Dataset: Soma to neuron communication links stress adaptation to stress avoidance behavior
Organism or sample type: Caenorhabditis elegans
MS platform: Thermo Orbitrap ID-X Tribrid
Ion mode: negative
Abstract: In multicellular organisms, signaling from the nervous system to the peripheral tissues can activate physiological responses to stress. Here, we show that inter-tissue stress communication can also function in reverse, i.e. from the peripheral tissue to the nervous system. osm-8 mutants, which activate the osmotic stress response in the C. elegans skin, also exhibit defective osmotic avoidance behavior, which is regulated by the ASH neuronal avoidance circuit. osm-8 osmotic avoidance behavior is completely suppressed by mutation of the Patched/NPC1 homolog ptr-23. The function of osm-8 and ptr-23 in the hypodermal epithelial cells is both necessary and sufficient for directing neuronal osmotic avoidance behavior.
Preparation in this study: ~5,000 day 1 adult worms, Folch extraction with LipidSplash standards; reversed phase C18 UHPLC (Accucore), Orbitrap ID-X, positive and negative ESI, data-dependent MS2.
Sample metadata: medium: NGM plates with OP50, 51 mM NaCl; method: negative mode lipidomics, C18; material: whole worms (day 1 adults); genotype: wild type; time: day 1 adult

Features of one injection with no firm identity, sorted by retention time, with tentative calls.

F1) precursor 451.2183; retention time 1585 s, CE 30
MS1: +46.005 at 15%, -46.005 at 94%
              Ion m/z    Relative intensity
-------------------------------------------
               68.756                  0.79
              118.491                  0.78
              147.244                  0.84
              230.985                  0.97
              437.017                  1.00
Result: Best ion formula, uncertain: C20H35O11-. Another ion of the same compound would help confirm this. Much of the strong signal is not assigned to this ion.

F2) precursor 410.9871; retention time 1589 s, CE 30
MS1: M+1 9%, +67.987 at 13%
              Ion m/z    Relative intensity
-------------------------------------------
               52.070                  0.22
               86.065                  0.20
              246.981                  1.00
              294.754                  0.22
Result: Reads as inorganic or metal-containing ion.

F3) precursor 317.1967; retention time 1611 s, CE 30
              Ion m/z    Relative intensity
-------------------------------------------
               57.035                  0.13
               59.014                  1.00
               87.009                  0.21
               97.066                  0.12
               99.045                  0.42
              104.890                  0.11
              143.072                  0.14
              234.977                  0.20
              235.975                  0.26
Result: Best ion formula, uncertain: C16H29O6-. The spectrum may be mixed.
Peak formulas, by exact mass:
  57.035 C3H5O-
  59.014 C2H3O2-
  87.009 C3H3O3-
  97.066 C6H9O-
  99.045 C5H7O2-
  143.072 C7H11O3-

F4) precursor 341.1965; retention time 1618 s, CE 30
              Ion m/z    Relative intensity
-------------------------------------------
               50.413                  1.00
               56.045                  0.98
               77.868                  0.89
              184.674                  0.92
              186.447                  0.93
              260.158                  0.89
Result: Best ion formula, uncertain: C18H29O6-. This scan alone may not settle the call. Much of the strong signal is not assigned to this ion. The spectrum may be mixed.

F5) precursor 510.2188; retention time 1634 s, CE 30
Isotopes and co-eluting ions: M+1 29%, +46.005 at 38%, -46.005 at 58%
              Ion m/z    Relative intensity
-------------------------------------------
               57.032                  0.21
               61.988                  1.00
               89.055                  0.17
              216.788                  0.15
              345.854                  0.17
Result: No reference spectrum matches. Tentative formulas, best first: C21H36NO13- (score 0.25, explains 37%).

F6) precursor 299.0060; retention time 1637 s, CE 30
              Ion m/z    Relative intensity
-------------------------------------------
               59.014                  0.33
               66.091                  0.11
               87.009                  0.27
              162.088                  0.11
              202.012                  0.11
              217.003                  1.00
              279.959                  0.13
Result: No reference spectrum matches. No formula scored well. The spectrum may be mixed.

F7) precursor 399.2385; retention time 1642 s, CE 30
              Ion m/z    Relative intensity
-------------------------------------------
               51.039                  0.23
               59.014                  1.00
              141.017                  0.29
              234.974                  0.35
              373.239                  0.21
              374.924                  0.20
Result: Best ion formula, uncertain: C21H35O7-. Much of the strong signal is not assigned to this ion. The spectrum may be mixed.

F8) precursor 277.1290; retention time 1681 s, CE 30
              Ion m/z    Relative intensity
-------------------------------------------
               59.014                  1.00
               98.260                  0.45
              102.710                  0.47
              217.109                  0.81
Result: The ion is C12H21O7-. The spectrum may be mixed.
Peak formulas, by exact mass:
  59.014 C2H3O2-
  217.109 C10H17O5-

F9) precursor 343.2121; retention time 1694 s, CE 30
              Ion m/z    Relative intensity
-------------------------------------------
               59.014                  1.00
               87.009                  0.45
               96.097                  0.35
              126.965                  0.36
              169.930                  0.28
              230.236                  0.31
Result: Best ion formula, uncertain: C18H31O6-. The spectrum may be mixed.
Peak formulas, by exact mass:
  59.014 C2H3O2-
  87.009 C3H3O3-

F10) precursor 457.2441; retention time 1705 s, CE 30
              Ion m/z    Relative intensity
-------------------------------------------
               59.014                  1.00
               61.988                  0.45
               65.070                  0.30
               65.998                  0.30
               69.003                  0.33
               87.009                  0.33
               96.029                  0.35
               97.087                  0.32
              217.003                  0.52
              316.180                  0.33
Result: Best ion formula, uncertain: C23H37O9-. This scan alone may not settle the call. Much of the strong signal is not assigned to this ion. The spectrum may be mixed.

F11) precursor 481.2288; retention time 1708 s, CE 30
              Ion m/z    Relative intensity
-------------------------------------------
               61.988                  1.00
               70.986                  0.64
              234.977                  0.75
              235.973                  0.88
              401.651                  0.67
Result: Best ion formula, uncertain: C21H37O12-. Another ion of the same compound would help confirm this. Much of the strong signal is not assigned to this ion. The spectrum may be mixed.

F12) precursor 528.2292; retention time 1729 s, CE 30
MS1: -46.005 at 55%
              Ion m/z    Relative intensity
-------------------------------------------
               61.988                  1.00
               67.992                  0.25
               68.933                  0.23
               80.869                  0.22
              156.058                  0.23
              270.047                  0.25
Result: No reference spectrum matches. Tentative formulas, best first: C21H38NO14- (score 0.42, explains 58%).

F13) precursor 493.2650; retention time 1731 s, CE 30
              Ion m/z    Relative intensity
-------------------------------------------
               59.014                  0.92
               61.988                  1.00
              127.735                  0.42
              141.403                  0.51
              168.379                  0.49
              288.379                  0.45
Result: Best ion formula, uncertain: C23H41O11-. Another ion of the same compound would help confirm this. Much of the strong signal is not assigned to this ion. The spectrum may be mixed.

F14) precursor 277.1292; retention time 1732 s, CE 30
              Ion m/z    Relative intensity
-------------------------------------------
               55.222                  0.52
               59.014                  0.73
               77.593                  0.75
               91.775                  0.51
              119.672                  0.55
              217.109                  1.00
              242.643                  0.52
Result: Best ion formula, uncertain: C12H21O7-. This scan alone may not settle the call. Much of the strong signal is not assigned to this ion. The spectrum may be mixed.

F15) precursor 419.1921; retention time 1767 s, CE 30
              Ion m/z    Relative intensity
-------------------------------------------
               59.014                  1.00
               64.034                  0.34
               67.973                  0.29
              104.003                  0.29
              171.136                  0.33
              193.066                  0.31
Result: Best ion formula, uncertain: C19H31O10-. Another ion of the same compound would help confirm this. The spectrum may be mixed.
Peak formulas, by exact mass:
  59.014 C2H3O2-
  193.066 C14H9O-

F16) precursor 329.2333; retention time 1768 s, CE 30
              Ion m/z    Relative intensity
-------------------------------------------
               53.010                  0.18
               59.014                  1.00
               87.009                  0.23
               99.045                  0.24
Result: Best ion formula, uncertain: C18H33O5-. The spectrum may be mixed.
Peak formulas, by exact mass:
  59.014 C2H3O2-
  87.009 C3H3O3-
  99.045 C5H7O2-

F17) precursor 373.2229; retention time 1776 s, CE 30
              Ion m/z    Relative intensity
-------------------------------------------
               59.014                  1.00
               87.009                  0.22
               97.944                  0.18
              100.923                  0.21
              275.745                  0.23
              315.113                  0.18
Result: Best ion formula, uncertain: C19H33O7-. The spectrum may be mixed.
Peak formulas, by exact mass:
  59.014 C2H3O2-
  87.009 C3H3O3-

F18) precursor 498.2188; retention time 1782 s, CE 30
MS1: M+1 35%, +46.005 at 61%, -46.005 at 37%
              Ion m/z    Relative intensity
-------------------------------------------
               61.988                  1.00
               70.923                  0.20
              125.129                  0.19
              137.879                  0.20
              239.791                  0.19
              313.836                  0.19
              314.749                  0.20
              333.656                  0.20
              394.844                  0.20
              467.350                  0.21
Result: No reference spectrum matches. Tentative formulas, best first: C20H36NO13- (score 0.08, explains 11%).

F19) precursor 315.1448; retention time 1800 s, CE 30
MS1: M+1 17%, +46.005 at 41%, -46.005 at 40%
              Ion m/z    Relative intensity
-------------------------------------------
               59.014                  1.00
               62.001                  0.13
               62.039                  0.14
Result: Best ion formula, uncertain: C15H23O7-.
Peak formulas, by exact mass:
  59.014 C2H3O2-
